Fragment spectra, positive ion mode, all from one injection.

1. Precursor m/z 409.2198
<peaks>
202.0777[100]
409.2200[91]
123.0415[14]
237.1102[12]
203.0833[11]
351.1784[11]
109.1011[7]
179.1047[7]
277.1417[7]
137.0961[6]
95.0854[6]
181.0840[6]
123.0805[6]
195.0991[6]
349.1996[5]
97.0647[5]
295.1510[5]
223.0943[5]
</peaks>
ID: Likely formula C20H34O7 ([M+Na]+, ion C20H34NaO7+). tR 12.6 min.

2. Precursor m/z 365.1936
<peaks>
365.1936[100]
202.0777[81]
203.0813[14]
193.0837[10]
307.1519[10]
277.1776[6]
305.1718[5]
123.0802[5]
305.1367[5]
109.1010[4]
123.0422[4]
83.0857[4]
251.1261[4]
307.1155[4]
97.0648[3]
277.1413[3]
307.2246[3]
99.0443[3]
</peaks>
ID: Ion formula probably C18H30NaO6+. Possibly formed in the source. tR 12.7 min.

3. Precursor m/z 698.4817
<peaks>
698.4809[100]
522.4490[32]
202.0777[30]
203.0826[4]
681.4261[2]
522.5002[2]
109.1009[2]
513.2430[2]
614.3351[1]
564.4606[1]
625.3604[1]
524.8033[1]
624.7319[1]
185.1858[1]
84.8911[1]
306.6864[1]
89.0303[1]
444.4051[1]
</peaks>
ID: Likely formula C36H69NO10 ([M+Na]+, ion C36H69NNaO10+). Another ion of the same compound would help confirm this. tR 12.7 min.
Peak formulas, by exact mass: 109.1009 C8H13+ | 522.4490 C30H61NNaO4+ | 698.4809 C36H69NNaO10+ (precursor)

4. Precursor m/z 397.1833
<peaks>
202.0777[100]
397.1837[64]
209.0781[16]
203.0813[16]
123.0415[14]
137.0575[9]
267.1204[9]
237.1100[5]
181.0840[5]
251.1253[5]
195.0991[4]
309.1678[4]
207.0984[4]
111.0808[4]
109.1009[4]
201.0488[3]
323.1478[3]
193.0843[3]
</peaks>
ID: Ion formula probably C18H30NaO8+. tR 12.7 min.
Peak formulas, by exact mass: 123.0415 C5H8NaO2+ | 137.0575 C6H10NaO2+ | 181.0840 C8H14NaO3+ | 195.0991 C9H16NaO3+ | 209.0781 C9H14NaO4+ | 237.1100 C11H18NaO4+ | 251.1253 C12H20NaO4+ | 267.1204 C12H20NaO5+ | 309.1678 C15H26NaO5+ (C3H4O3 lost) | 397.1837 C18H30NaO8+ (precursor)

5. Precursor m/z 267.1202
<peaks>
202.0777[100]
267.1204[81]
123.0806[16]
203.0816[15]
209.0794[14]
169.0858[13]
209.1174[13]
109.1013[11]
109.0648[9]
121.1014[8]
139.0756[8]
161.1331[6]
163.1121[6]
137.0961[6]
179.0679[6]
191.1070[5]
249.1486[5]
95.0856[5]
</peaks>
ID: Ion formula probably C12H20NaO5+. tR 12.7 min.

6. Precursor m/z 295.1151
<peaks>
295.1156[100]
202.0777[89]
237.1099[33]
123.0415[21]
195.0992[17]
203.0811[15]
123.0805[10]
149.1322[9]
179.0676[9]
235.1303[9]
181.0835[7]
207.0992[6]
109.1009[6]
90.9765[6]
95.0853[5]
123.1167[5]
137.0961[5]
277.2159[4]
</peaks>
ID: Ion formula probably C13H20NaO6+. The call may need more than this one scan. tR 12.7 min.
Peak formulas, by exact mass: 95.0853 C7H11+ | 109.1009 C8H13+ | 123.0415 C5H8NaO2+ | 123.0805 C8H11O+ | 123.1167 C9H15+ | 137.0961 C9H13O+ | 149.1322 C11H17+ | 179.0676 C8H12NaO3+ | 181.0835 C8H14NaO3+ | 195.0992 C9H16NaO3+ | 207.0992 C10H16NaO3+ (C3H4O3 lost) | 237.1099 C11H18NaO4+ (C2H2O2 lost) | 295.1156 C13H20NaO6+ (precursor)

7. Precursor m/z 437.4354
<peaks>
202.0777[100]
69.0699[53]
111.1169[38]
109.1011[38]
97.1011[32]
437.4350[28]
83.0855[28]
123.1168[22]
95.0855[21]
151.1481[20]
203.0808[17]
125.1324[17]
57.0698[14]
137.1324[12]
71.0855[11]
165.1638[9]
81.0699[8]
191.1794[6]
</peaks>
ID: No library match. No confident formula. Low-mass fragments fit 165.1638 C12H21+, 151.1481 C11H19+, 137.1324 C10H17+, 125.1324 C9H17+, 123.1168 C9H15+, 111.1169 C8H15+, 109.1011 C8H13+, 97.1011 C7H13+, 95.0855 C7H11+, 83.0855 C6H11+, 81.0699 C6H9+, 71.0855 C5H11+, 69.0699 C5H9+, 57.0698 C4H9+. tR 12.8 min.

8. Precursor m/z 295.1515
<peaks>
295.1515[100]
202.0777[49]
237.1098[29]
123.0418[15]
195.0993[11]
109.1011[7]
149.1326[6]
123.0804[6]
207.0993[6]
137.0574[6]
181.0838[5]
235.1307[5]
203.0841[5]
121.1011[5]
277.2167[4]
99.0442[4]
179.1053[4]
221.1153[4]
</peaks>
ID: Probably not a sample metabolite as such: magnesium adduct ion, MgC16H24O2Na+. tR 12.8 min.

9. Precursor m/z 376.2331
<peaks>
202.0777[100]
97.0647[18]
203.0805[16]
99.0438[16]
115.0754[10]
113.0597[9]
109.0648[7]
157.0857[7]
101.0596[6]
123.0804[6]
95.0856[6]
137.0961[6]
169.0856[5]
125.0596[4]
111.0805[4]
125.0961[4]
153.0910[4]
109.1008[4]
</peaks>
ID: Ion formula probably C18H34NO7+. Another ion of the same compound would help confirm this. tR 12.8 min.

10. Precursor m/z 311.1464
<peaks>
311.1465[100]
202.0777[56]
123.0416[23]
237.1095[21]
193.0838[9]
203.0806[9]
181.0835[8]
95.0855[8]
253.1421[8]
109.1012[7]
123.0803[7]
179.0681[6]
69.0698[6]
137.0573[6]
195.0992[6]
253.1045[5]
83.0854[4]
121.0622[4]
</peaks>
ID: Ion formula probably C14H24NaO6+. tR 12.8 min.
Peak formulas, by exact mass: 69.0698 C5H9+ | 83.0854 C6H11+ | 95.0855 C7H11+ | 109.1012 C8H13+ | 121.0622 C6H10NaO+ | 123.0416 C5H8NaO2+ | 123.0803 C8H11O+ | 137.0573 C6H10NaO2+ | 179.0681 C8H12NaO3+ | 181.0835 C8H14NaO3+ | 193.0838 C9H14NaO3+ | 195.0992 C9H16NaO3+ | 237.1095 C11H18NaO4+ (C3H6O2 lost) | 253.1045 C11H18NaO5+ (C3H6O lost) | 311.1465 C14H24NaO6+ (precursor)

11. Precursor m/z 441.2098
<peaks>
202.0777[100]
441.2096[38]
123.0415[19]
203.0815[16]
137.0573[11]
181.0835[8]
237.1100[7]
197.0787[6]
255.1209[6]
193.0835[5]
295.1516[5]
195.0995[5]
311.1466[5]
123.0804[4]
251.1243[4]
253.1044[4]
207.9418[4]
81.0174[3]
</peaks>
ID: Ion formula probably C20H34NaO9+. Another ion of the same compound would help confirm this. tR 12.8 min.
Peak formulas, by exact mass: 123.0415 C5H8NaO2+ | 123.0804 C8H11O+ | 137.0573 C6H10NaO2+ | 181.0835 C8H14NaO3+ | 193.0835 C9H14NaO3+ | 195.0995 C9H16NaO3+ | 197.0787 C8H14NaO4+ | 237.1100 C11H18NaO4+ | 253.1044 C11H18NaO5+ | 255.1209 C11H20NaO5+ | 295.1516 C14H24NaO5+ | 311.1466 C14H24NaO6+ | 441.2096 C20H34NaO9+ (precursor)

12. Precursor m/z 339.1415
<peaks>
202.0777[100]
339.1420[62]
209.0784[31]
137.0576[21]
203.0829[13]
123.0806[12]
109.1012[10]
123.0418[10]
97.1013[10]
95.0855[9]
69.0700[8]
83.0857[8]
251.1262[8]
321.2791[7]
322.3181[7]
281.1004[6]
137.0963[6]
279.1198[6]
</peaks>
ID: Likely formula C15H24O7 ([M+Na]+, ion C15H24NaO7+). tR 12.8 min.

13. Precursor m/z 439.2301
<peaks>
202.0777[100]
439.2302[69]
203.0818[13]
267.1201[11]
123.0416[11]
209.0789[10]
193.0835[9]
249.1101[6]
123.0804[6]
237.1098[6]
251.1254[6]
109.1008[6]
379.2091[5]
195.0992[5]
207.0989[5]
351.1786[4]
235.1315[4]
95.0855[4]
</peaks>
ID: Ion formula probably C21H36NaO8+. tR 12.9 min.
Peak formulas, by exact mass: 109.1008 C8H13+ | 123.0416 C5H8NaO2+ | 123.0804 C8H11O+ | 193.0835 C9H14NaO3+ | 195.0992 C9H16NaO3+ | 207.0989 C10H16NaO3+ | 209.0789 C9H14NaO4+ | 237.1098 C11H18NaO4+ | 249.1101 C12H18NaO4+ | 251.1254 C12H20NaO4+ | 267.1201 C12H20NaO5+ | 351.1786 C17H28NaO6+ (C4H8O2 lost) | 379.2091 C19H32NaO6+ (C2H4O2 lost) | 439.2302 C21H36NaO8+ (precursor)

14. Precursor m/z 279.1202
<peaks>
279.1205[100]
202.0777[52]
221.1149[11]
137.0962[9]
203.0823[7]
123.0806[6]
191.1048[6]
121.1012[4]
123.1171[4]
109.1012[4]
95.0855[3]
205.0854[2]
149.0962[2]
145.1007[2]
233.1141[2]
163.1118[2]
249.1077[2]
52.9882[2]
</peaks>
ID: Composition C13H20NaO5+; not identified further. Another ion of the same compound would help confirm this. tR 12.9 min.

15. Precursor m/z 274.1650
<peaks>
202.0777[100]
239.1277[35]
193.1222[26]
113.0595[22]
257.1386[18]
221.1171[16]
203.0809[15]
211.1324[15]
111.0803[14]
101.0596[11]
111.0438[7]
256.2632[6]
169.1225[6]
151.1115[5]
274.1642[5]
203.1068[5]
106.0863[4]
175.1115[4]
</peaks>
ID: Likely formula C13H20O5 ([M+NH4]+, ion C13H24NO5+). tR 12.9 min.
Peak formulas, by exact mass: 101.0596 C5H9O2+ | 111.0438 C6H7O2+ | 111.0803 C7H11O+ | 113.0595 C6H9O2+ | 151.1115 C10H15O+ | 169.1225 C10H17O2+ | 175.1115 C12H15O+ (CH9NO4 lost) | 193.1222 C12H17O2+ (CH7NO3 lost) | 203.1068 C13H15O2+ (H9NO3 lost) | 211.1324 C12H19O3+ (CH5NO2 lost) | 221.1171 C13H17O3+ (2 H2O + NH3 lost) | 239.1277 C13H19O4+ (H2O + NH3 lost) | 257.1386 C13H21O5+ (NH3 lost) | 274.1642 C13H24NO5+ (precursor)

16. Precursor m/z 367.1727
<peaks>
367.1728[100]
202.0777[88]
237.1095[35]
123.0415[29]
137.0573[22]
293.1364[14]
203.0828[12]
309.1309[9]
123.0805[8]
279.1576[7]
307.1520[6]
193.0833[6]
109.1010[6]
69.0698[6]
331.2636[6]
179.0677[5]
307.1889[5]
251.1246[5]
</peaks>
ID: Likely formula C17H28O7 ([M+Na]+, ion C17H28NaO7+). tR 12.9 min.

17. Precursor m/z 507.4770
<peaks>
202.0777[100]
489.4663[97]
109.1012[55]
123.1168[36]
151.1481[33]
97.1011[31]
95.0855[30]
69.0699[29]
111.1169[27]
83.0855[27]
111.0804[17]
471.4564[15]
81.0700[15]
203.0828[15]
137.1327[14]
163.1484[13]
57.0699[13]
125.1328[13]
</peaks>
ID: Ion formula probably C33H63O3+. Another ion of the same compound would help confirm this. tR 12.9 min.
Peak formulas, by exact mass: 57.0699 C4H9+ | 69.0699 C5H9+ | 81.0700 C6H9+ | 83.0855 C6H11+ | 95.0855 C7H11+ | 97.1011 C7H13+ | 109.1012 C8H13+ | 111.0804 C7H11O+ | 111.1169 C8H15+ | 123.1168 C9H15+ | 125.1328 C9H17+ | 137.1327 C10H17+ | 151.1481 C11H19+ | 163.1484 C12H19+ | 471.4564 C33H59O+ (2 H2O lost) | 489.4663 C33H61O2+ (H2O lost)

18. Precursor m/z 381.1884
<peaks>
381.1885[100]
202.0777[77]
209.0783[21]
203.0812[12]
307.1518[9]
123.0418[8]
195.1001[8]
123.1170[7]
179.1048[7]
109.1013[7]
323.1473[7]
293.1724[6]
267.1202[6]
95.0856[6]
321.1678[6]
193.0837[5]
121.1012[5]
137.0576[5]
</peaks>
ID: Likely formula C18H30O7 ([M+Na]+, ion C18H30NaO7+). tR 13.0 min.

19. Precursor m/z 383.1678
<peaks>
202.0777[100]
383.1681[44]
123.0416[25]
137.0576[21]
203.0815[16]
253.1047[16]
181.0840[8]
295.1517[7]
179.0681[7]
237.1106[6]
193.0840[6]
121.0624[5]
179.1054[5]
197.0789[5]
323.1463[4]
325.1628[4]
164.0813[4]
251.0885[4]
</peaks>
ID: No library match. Candidate ion formulas, none certain: C17H28NaO8+ (score 0.31, explains 83%). tR 13.0 min.

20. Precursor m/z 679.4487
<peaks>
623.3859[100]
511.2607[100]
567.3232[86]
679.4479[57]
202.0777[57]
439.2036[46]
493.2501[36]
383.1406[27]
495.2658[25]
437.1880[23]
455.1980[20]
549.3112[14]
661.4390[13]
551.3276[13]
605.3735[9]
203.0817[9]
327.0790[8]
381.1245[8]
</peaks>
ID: Likely formula C42H63O5P ([M+H]+, ion C42H64O5P+). tR 13.0 min.
Peak formulas, by exact mass: 327.0790 C18H16O4P+ | 381.1245 C22H22O4P+ | 383.1406 C22H24O4P+ | 437.1880 C26H30O4P+ | 439.2036 C26H32O4P+ | 455.1980 C26H32O5P+ | 493.2501 C30H38O4P+ | 495.2658 C30H40O4P+ | 511.2607 C30H40O5P+ | 549.3112 C34H46O4P+ | 551.3276 C34H48O4P+ | 567.3232 C34H48O5P+ | 623.3859 C38H56O5P+ (C4H8 lost) | 661.4390 C42H62O4P+ (H2O lost) | 679.4479 C42H64O5P+ (precursor)
Structure candidates for C42H63O5P [M+H]+, most likely first: CC(C)(C)c1ccc(OP(=O)(Oc2ccc(C(C)(C)C)cc2C(C)(C)C)Oc2ccc(C(C)(C)CO)cc2C(C)(C)C)c(C(C)(C)C)c1 (in silico), p=15% | CC(C)(C)c1ccc(OP(=O)(Oc2ccc(C(C)(C)C)cc2C(C)(C)C)Oc2ccc(C(C)(C)C)cc2C(C)(C)CO)c(C(C)(C)C)c1 (in silico), p=3% | something else, p=82%

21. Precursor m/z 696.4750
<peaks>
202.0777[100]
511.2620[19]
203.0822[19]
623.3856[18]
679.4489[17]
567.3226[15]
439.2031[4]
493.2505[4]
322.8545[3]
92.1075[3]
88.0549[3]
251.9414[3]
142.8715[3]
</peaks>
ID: Ion formula probably C42H67NO5P+. Another ion of the same compound would help confirm this. tR 13.0 min.
Peak formulas, by exact mass: 439.2031 C26H32O4P+ | 511.2620 C30H40O5P+ | 567.3226 C34H48O5P+ | 623.3856 C38H56O5P+ (C4H11N lost) | 679.4489 C42H64O5P+ (NH3 lost)

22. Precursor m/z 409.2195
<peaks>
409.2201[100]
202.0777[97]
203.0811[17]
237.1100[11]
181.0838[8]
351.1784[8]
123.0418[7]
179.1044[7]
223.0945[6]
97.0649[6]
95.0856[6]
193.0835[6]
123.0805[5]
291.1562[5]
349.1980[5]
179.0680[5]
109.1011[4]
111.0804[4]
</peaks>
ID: Likely formula C20H34O7 ([M+Na]+, ion C20H34NaO7+). tR 13.0 min.

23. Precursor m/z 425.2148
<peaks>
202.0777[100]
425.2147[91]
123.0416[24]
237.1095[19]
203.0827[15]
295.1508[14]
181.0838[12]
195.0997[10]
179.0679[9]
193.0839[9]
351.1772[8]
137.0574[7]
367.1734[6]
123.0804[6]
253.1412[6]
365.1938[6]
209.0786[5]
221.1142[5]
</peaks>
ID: Likely formula C20H34O8 ([M+Na]+, ion C20H34NaO8+). This scan alone may not settle the call. tR 13.1 min.
Peak formulas, by exact mass: 123.0416 C5H8NaO2+ | 123.0804 C8H11O+ | 137.0574 C6H10NaO2+ | 179.0679 C8H12NaO3+ | 181.0838 C8H14NaO3+ | 193.0839 C9H14NaO3+ | 195.0997 C9H16NaO3+ | 209.0786 C9H14NaO4+ | 221.1142 C11H18NaO3+ | 237.1095 C11H18NaO4+ | 253.1412 C12H22NaO4+ | 295.1508 C14H24NaO5+ | 351.1772 C17H28NaO6+ (C3H6O2 lost) | 365.1938 C18H30NaO6+ (C2H4O2 lost) | 367.1734 C17H28NaO7+ (C3H6O lost) | 425.2147 C20H34NaO8+ (precursor)

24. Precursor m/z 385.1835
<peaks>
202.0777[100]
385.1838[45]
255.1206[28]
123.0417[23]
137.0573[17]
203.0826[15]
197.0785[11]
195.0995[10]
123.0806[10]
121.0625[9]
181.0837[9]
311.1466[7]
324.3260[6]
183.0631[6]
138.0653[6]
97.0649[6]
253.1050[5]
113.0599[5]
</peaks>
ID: Ion formula probably C17H30NaO8+. tR 13.1 min.

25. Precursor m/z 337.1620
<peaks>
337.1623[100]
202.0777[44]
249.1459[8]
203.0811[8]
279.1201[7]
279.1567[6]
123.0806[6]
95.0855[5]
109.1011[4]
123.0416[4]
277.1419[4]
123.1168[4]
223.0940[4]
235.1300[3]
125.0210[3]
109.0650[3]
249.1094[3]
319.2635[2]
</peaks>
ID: Ion formula probably C16H26NaO6+. tR 13.1 min.

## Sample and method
Listed for the study as a whole: Synechococcus, environmental samples
Instrument: Orbitrap Exploris 480
Study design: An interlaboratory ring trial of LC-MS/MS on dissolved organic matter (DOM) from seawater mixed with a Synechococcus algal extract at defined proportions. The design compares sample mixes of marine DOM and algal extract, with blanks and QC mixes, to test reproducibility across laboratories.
Preparation in this study: Seawater DOM extracted by PPL SPE, mixed with Synechococcus methanol extract, redissolved in 50% methanol. Hypersil Gold C18 column, water/acetonitrile with 0.1% formic acid gradient, Orbitrap Exploris 480, HESI positive mode, MS2 DDA.
Method: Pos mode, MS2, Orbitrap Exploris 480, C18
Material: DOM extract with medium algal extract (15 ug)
Dataset: DOM Interlab Ring Trial LCMS - Lab 26
Tags: LCMS, DOM, Algal, Interlab
MassIVE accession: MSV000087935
